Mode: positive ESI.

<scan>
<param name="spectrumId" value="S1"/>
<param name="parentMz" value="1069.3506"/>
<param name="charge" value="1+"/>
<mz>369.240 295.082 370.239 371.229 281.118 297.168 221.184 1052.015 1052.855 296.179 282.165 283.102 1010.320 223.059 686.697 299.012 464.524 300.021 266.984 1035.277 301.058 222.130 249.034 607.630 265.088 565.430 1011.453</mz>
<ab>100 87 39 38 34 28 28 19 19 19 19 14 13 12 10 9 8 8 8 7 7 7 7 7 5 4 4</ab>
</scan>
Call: Reads as siloxane background ion. A better scan would help confirm this. Estimated probability 0.93. tR 4138 s.

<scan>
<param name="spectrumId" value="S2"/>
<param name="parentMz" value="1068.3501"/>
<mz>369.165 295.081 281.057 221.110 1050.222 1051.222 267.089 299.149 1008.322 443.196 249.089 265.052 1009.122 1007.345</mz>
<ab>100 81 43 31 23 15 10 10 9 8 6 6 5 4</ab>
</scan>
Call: Reads as siloxane background ion. A better scan would help confirm this. Estimated probability 0.93. tR 4139 s.

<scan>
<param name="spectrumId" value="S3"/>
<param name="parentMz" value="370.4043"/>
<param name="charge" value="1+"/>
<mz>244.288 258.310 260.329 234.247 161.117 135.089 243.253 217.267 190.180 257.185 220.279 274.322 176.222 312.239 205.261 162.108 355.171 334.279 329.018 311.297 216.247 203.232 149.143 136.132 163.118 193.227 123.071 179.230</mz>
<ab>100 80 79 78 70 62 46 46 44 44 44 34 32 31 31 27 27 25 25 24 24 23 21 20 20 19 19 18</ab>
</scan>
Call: Ion formula probably C24H52NO+. A better scan would help confirm this. Much of the strong signal is not assigned to this ion. tR 4156 s.

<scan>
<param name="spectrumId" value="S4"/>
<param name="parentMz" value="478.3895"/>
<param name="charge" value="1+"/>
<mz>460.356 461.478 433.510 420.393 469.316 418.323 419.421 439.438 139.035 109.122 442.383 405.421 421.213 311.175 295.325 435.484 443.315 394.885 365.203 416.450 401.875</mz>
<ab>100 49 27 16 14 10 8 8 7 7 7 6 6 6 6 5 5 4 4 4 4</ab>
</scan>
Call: Ion formula probably C29H52NO4+. tR 4159 s.

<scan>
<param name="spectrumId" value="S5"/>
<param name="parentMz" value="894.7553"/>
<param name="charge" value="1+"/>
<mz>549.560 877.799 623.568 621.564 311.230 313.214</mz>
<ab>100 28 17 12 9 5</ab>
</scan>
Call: Ion formula probably C57H100NO6+. tR 4172 s.
Annotated peaks: 549.560 C37H73O2+

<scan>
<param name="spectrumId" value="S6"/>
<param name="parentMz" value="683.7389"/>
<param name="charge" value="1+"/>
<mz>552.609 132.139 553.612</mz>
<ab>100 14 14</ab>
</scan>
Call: Reads as inorganic or metal-containing ion. Estimated probability 0.80. tR 4177 s.

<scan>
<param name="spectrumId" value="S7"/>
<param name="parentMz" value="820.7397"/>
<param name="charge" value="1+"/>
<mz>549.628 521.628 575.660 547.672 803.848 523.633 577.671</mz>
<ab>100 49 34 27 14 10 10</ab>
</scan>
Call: Ion formula probably C51H98NO6+. A better scan would help confirm this. tR 4191 s.

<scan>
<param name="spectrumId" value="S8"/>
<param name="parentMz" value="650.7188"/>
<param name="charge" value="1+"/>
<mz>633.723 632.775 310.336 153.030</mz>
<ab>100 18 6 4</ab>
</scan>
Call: Reads as inorganic or metal-containing ion. Estimated probability 0.80. tR 4217 s.

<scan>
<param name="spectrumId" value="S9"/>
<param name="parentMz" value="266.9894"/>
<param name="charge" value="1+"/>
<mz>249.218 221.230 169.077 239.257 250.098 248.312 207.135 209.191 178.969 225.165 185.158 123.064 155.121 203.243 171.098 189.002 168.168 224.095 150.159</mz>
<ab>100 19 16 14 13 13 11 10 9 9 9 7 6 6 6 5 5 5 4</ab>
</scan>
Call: Reads as inorganic or metal-containing ion. A better scan would help confirm this. Estimated probability 0.78. tR 4234 s.

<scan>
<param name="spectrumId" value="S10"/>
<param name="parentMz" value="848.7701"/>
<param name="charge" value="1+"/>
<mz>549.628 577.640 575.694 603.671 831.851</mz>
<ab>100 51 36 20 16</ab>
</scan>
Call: The ion is C53H102NO6+. A better scan would help confirm this. tR 4236 s.

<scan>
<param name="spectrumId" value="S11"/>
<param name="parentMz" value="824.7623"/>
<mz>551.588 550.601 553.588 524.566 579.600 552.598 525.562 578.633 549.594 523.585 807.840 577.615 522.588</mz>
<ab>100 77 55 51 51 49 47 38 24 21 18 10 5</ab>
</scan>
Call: Ion formula probably C51H100NO6+. The selected precursor is its M+2 isotope peak. tR 4239 s.

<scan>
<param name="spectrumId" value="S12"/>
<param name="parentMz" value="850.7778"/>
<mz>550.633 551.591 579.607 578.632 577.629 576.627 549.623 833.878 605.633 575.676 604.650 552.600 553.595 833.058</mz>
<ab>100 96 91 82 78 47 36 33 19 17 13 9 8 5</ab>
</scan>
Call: Ion formula probably C53H102NO6+. The selected precursor is its M+2 isotope peak. tR 4242 s.

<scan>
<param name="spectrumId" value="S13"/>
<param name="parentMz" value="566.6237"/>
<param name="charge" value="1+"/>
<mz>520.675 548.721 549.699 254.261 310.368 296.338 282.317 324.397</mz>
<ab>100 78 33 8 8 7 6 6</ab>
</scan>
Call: The ion is C38H80NO+. A better scan would help confirm this. tR 4245 s.

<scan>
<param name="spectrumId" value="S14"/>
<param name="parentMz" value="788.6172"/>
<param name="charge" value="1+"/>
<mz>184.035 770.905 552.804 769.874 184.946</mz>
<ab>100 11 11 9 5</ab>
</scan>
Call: Ion formula probably C44H87NO8P+. tR 4246 s.

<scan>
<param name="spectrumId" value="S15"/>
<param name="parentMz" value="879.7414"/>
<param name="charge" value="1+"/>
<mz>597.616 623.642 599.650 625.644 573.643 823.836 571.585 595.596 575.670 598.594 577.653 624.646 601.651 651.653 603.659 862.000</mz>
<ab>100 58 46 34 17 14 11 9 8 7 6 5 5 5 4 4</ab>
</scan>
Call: Ion formula probably C55H100NaO6+. tR 4256 s.
Annotated peaks: 597.616 C39H81O3+; 599.650 C43H83+

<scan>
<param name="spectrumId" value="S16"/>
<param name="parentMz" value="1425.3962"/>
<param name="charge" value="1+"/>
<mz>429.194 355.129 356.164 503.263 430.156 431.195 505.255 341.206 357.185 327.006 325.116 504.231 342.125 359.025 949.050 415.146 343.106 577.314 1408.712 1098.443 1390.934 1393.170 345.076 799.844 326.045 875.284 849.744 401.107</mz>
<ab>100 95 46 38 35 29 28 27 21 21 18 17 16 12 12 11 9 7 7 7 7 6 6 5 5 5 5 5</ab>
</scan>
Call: Reads as siloxane background ion. A better scan would help confirm this. Estimated probability 0.93. tR 4259 s.

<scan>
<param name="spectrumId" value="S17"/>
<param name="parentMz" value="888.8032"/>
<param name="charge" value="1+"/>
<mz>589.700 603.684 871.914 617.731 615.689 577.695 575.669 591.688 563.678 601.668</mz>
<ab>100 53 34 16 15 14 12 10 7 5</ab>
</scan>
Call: Ion formula probably C56H106NO6+. tR 4269 s.

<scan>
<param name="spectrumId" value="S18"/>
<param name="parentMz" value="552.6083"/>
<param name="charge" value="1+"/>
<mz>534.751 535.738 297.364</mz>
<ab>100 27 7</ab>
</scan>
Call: Ion formula probably C37H78NO+. tR 4272 s.

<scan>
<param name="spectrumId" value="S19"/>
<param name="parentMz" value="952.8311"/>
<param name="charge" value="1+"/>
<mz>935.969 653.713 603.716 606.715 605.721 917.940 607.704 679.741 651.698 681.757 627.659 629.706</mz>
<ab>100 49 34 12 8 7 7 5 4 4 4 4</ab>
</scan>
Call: Ion formula probably C61H110NO6+. A better scan would help confirm this. Much of the strong signal is not assigned to this ion. tR 4274 s.

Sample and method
Source: Homo sapiens
Instrument: LTQ Orbitrap Velos
Study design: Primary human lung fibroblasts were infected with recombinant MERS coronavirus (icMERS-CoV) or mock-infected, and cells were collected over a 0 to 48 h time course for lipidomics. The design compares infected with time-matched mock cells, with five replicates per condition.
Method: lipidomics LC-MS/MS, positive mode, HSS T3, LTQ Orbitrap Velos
Material: primary lung fibroblasts
Time: 48 h
Treatment: icMERS-CoV infection
Project: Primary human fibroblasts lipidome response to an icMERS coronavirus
